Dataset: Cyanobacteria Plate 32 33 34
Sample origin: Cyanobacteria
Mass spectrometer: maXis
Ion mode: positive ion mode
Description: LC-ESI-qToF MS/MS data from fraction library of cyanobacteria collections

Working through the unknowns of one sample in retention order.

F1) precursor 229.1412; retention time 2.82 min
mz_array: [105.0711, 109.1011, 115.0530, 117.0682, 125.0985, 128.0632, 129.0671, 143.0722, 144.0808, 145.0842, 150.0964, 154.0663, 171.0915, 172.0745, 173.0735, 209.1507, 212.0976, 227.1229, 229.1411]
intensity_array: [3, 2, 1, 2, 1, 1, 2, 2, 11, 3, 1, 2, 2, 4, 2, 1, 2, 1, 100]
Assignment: Unassigned.

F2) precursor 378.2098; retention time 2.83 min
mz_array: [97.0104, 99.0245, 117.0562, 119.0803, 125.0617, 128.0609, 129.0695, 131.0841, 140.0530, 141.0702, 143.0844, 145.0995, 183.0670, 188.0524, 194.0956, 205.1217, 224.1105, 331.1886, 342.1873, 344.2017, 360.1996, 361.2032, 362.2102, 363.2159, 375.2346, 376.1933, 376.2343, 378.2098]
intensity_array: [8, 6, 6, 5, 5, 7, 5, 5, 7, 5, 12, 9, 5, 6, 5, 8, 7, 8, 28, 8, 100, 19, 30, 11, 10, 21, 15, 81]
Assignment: Ion formula probably C21H32NO3S+. (p = 0.51).
Peak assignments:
- 97.0104: C5H5S+
- 129.0695: C10H9+
- 140.0530: C7H10NS+
- 141.0702: C11H9+
- 143.0844: C11H11+
- 188.0524: C11H10NS+
- 194.0956: C14H12N+
- 205.1217: C13H17O2+
- 224.1105: C12H18NOS+
- 342.1873: C21H28NOS+
- 360.1996: C21H30NO2S+
- 378.2098: precursor

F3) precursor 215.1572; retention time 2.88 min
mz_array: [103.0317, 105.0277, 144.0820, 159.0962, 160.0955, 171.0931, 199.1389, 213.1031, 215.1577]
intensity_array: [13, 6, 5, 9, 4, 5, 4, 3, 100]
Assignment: Composition C11H23N2S+; not identified further. This scan alone may not settle the call.

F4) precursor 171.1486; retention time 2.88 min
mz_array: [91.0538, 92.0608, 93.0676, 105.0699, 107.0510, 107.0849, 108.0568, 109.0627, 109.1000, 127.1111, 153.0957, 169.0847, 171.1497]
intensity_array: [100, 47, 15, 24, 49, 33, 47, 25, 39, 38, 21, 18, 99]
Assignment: Not annotated.

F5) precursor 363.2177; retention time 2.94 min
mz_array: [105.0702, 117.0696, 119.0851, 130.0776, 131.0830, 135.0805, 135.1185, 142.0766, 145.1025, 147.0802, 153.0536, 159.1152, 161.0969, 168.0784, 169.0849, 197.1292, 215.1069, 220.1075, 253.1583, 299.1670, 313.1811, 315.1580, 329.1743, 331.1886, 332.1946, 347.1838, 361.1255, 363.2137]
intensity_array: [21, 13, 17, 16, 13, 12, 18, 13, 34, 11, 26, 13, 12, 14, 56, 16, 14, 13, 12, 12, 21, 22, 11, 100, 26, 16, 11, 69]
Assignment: Likely formula C21H30O5 ([M+H]+, ion C21H31O5+). (p = 0.84).
Peak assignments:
- 105.0702: C8H9+
- 117.0696: C9H9+
- 119.0851: C9H11+
- 130.0776: C10H10+•
- 135.0805: C9H11O+
- 142.0766: C11H10+•
- 147.0802: C10H11O+
- 153.0536: C8H9O3+
- 161.0969: C11H13O+
- 168.0784: C9H12O3+•
- 169.0849: C9H13O3+
- 215.1069: C14H15O2+
- 253.1583: C18H21O+
- 313.1811: C20H25O3+
- 315.1580: C19H23O4+
- 329.1743: C20H25O4+
- 331.1886: C20H27O4+
- 347.1838: C20H27O5+
- 363.2137: precursor

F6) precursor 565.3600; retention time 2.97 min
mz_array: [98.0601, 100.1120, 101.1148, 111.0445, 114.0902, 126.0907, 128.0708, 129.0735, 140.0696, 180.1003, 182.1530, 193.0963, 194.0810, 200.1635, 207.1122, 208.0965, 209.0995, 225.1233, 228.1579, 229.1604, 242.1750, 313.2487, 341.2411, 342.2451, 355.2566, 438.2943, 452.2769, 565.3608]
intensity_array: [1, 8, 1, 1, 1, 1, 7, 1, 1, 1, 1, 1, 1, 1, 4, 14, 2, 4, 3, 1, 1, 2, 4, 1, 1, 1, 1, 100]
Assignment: By mass alone: 111.0445 C6H7O2+, 100.1120 C6H14N+.

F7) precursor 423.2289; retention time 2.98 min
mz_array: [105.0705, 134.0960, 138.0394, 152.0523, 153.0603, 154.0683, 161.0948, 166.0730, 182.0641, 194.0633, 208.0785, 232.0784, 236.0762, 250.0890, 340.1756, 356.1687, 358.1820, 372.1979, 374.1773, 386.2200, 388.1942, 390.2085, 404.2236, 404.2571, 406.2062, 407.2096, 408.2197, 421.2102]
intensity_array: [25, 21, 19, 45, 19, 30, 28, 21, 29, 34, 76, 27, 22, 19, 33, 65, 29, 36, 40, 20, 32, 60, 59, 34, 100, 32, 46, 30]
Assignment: By mass alone: 134.0960 C9H12N+, 105.0705 C8H9+. Tentative formulas, best first: C22H35N2O4S+, score 0.24.

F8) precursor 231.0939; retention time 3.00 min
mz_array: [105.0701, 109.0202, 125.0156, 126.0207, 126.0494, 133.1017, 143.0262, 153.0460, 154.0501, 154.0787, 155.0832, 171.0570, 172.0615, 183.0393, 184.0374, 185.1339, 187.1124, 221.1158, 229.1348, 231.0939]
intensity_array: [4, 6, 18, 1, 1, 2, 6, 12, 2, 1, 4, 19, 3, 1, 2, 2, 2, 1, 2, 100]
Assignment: Composition C14H16OP+; not identified further.
